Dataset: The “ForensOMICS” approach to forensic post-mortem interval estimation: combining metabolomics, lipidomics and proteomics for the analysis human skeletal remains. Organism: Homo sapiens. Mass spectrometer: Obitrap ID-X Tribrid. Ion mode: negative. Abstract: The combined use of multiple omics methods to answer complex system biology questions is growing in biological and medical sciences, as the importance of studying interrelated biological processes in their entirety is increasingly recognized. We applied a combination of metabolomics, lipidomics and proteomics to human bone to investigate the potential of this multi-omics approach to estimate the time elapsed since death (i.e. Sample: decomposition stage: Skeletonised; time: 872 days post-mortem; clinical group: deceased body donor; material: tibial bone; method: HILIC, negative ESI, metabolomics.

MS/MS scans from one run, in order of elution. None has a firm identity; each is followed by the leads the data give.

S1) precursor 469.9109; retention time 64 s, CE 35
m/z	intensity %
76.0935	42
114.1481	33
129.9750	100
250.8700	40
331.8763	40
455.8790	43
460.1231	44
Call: Likely inorganic or metal-containing ion. Estimated probability 0.65.

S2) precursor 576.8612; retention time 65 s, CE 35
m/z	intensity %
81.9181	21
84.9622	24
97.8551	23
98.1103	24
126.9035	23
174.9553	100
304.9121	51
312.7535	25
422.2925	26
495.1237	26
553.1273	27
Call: Likely inorganic or metal-containing ion. Estimated probability 0.65.

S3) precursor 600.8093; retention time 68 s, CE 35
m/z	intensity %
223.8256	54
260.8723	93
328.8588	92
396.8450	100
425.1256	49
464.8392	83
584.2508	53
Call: Likely inorganic or metal-containing ion. Estimated probability 0.80.

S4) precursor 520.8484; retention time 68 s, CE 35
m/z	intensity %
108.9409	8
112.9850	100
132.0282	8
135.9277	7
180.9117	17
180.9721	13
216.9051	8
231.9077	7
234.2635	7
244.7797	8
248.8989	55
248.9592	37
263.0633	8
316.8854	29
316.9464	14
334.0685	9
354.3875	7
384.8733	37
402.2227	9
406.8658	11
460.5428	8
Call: Likely inorganic or metal-containing ion. Estimated probability 0.80. The spectrum may be mixed.

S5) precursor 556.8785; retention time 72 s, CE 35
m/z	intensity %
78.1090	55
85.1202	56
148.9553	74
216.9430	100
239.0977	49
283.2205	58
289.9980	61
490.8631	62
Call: Likely inorganic or metal-containing ion. A better scan would help confirm this. Estimated probability 0.78.

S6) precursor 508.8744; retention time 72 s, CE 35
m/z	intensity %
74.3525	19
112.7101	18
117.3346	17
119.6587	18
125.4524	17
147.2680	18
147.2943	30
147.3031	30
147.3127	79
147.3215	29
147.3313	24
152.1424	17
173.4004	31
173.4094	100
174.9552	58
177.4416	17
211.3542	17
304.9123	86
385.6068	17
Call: Likely inorganic or metal-containing ion. A better scan would help confirm this. Estimated probability 0.78. The spectrum may be mixed.

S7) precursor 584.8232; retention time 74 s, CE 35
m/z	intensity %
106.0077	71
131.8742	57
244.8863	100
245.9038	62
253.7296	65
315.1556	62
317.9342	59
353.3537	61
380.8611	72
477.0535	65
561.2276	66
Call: Likely inorganic or metal-containing ion. A better scan would help confirm this. Estimated probability 0.78.

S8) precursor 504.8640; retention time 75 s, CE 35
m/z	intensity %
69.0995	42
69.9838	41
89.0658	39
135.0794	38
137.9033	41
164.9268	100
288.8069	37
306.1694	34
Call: Likely inorganic or metal-containing ion. A better scan would help confirm this. Estimated probability 0.73.

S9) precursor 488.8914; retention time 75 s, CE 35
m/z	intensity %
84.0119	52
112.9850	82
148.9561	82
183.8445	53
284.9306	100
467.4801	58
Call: Likely inorganic or metal-containing ion. Estimated probability 0.65. The spectrum may be mixed.

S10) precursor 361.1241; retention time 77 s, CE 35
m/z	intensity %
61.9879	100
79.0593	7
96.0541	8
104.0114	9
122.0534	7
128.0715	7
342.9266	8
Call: Tentative formulas, best first: C14H21N2O9- (score 0.51, explains 59%).

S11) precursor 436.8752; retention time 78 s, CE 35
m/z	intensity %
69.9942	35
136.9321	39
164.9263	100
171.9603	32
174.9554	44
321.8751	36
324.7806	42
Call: Likely inorganic or metal-containing ion. Estimated probability 0.65.

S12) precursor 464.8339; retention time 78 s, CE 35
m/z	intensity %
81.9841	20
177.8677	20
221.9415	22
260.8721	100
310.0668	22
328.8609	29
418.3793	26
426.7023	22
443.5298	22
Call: Likely inorganic or metal-containing ion. Estimated probability 0.65. The spectrum may be mixed.

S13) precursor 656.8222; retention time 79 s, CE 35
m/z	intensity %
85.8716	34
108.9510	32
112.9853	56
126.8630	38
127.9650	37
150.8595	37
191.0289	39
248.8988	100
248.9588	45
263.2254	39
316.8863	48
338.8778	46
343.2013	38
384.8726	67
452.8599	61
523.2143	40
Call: Likely inorganic or metal-containing ion. Estimated probability 0.65.

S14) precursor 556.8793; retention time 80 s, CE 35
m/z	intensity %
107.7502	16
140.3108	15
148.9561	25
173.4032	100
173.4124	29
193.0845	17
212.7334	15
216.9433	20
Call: Likely inorganic or metal-containing ion. A better scan would help confirm this. Estimated probability 0.78.

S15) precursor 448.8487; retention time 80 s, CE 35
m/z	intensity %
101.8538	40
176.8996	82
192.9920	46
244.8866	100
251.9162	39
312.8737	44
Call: Likely inorganic or metal-containing ion. A better scan would help confirm this. Estimated probability 0.78. The spectrum may be mixed.

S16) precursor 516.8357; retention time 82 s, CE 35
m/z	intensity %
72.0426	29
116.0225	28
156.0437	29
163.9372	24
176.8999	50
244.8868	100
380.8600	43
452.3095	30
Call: Likely inorganic or metal-containing ion. A better scan would help confirm this. Estimated probability 0.78.

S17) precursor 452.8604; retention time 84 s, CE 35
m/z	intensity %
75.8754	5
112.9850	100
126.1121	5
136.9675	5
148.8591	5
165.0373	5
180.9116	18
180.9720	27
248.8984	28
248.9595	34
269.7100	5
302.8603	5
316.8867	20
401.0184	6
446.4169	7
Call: Likely inorganic or metal-containing ion. Estimated probability 0.80. The spectrum may be mixed.

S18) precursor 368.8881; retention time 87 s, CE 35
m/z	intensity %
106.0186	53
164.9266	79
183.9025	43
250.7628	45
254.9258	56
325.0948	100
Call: Likely inorganic or metal-containing ion. Estimated probability 0.65. The spectrum may be mixed.

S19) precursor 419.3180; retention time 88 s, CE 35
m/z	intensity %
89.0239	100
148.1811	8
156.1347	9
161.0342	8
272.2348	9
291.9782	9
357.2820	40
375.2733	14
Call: Tentative formulas, best first: C23H47O4S- (score 0.09, explains 56%).

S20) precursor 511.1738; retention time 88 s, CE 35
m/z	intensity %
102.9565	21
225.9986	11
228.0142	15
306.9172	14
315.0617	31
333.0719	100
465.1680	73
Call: Mass differences fit CH2O2 to 465.1680. Tentative formulas, best first: C23H31N2O9S- (score 0.78, explains 79%). If C23H31N2O9S-: assigned ions: 465.1680 C22H29N2O7S-, 333.0719 C15H13N2O7-, 228.0142 C8H6NO7-.

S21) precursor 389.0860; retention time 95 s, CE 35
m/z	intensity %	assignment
68.9952	18
84.9610	16
105.0340	30	C7H5O-
109.0028	12
112.9850	45
140.1193	13
149.0237	21	C8H5O3-
163.0393	97	C9H7O3-
181.0493	21	C9H9O4-
193.0132	100	C9H5O5-
266.8420	13
Call: Tentative composition C19H17O9-. Estimated probability 0.55.
Candidates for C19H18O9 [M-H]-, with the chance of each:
COC(=O)c1c(C)cc(OC(=O)c2c(C)c(O)c(O)c(C=O)c2O)c(C)c1O, p=0.39
Cladonioidesin, COC(=O)c1c(C)cc(OC(=O)c2c(C)cc(O)c(C(=O)O)c2O)c(C)c1O, p=0.04
none of these, p=0.57

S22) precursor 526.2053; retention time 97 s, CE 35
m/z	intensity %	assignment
79.8758	12
112.9851	38
222.1240	15	C11H16N3O2-
222.2044	14
240.1342	25	C11H18N3O3-
460.2185	100	C22H30N5O6- loss of CH3ClO
490.2296	82	C23H32N5O7- loss of HCl
516.7717	14
526.2049	25	precursor
Call: Ion C23H33ClN5O7-, likely [M+Cl]- of C23H33N5O7; structure open. Estimated probability 0.82.
